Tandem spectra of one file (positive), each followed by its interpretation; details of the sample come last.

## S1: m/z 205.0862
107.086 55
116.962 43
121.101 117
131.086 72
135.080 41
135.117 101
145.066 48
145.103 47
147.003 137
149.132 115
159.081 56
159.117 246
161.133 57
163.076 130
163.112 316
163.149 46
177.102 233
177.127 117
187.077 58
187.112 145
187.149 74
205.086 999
Ion formula C12H13O3+; adduct and structure open. This scan alone may not settle the call. RT 13.9 min.

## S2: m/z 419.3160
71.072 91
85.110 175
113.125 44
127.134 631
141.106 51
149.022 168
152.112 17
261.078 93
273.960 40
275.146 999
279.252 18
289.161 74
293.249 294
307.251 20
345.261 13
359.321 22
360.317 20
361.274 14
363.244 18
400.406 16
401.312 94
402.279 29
Ion formula C26H43O4+; adduct and structure open. This scan alone may not settle the call. Some main peaks are unassigned, so the spectrum may be mixed. RT 13.6 min.

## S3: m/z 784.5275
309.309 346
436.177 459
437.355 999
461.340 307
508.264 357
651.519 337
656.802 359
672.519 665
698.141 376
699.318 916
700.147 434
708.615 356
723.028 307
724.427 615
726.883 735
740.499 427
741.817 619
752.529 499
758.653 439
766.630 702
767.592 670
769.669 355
Ion formula probably C48H70N3O6+. This ion alone may not settle the call. RT 14.2 min.

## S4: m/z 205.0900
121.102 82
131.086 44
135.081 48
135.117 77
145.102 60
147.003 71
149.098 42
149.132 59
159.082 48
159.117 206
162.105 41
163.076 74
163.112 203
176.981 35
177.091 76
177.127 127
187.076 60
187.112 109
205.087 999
Not annotated. RT 13.4 min.

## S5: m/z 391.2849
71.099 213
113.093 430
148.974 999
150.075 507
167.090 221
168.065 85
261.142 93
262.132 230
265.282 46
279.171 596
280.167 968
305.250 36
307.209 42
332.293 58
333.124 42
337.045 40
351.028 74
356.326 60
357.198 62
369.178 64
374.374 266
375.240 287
Ion formula C24H39O4+; adduct and structure open. This scan alone may not settle the call. Some main peaks are unassigned, so the spectrum may be mixed. RT 14.0 min.

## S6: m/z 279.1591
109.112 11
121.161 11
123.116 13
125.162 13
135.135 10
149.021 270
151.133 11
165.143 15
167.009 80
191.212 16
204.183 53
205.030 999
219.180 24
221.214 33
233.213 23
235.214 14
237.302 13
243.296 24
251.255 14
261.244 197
Ion formula C16H23O4+; adduct and structure open. This scan alone may not settle the call. Some main peaks are unassigned, so the spectrum may be mixed. RT 13.8 min.

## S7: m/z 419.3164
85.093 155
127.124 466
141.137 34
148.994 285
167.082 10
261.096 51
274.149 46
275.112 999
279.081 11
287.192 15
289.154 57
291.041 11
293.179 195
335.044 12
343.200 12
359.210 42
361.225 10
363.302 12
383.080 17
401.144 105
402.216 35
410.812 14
Ion formula probably C26H43O4+. This scan alone may not settle the call. Some main peaks are unassigned, so the spectrum may be mixed. RT 14.0 min.

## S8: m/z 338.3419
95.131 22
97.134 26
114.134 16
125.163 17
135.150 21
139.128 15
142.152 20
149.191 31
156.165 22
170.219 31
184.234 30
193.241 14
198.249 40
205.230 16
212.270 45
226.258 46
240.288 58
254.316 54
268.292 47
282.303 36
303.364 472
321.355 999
Ion formula C22H44NO+; adduct and structure open. This scan alone may not settle the call. Some main peaks are unassigned, so the spectrum may be mixed. RT 14.2 min.

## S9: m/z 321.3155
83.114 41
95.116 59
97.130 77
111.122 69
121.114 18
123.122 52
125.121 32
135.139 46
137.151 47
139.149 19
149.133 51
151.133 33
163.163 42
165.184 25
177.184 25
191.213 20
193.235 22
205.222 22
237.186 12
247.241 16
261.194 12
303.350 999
Ion formula C22H41O+; adduct and structure open. This scan alone may not settle the call. Some main peaks are unassigned, so the spectrum may be mixed. RT 13.8 min.

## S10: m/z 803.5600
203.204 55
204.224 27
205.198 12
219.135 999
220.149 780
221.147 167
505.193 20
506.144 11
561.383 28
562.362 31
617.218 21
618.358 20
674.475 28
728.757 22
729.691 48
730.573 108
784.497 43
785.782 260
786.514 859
Ion formula probably C48H73N4O6+. What was isolated is the M+2 isotope of that ion. RT 14.1 min.

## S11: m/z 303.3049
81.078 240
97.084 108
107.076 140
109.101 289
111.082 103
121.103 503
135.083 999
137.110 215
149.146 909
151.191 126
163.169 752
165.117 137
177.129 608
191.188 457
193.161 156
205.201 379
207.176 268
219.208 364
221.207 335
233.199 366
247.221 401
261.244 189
Ion formula probably C22H39+. This scan alone may not settle the call. RT 13.7 min.

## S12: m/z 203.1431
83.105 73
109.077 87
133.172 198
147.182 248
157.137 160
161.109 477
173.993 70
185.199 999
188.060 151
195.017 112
Ion formula probably C14H19O+. This scan alone may not settle the call. RT 14.2 min.

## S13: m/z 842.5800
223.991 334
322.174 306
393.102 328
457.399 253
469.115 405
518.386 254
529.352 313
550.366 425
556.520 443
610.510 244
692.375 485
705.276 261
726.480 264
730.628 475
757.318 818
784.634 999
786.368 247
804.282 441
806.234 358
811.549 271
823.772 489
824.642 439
Ion formula probably C50H76N5O6+. This ion alone may not settle the call. RT 14.1 min.

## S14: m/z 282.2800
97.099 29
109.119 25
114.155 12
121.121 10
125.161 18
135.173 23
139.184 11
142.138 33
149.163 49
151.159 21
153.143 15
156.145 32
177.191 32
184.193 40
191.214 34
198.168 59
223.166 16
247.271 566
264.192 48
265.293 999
Ion formula probably C18H36NO+. Some main peaks are unassigned, so the spectrum may be mixed. RT 13.7 min.

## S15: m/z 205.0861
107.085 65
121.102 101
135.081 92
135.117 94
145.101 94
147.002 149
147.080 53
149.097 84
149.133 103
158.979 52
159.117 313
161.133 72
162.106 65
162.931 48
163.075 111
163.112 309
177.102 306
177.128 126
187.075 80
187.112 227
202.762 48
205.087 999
Ion formula probably C12H13O3+. This scan alone may not settle the call. RT 13.6 min.

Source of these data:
Instrument: LTQ Velos ETD
Method: LC-MS/MS lipidomics, positive mode
Run type: pooled QC
Project: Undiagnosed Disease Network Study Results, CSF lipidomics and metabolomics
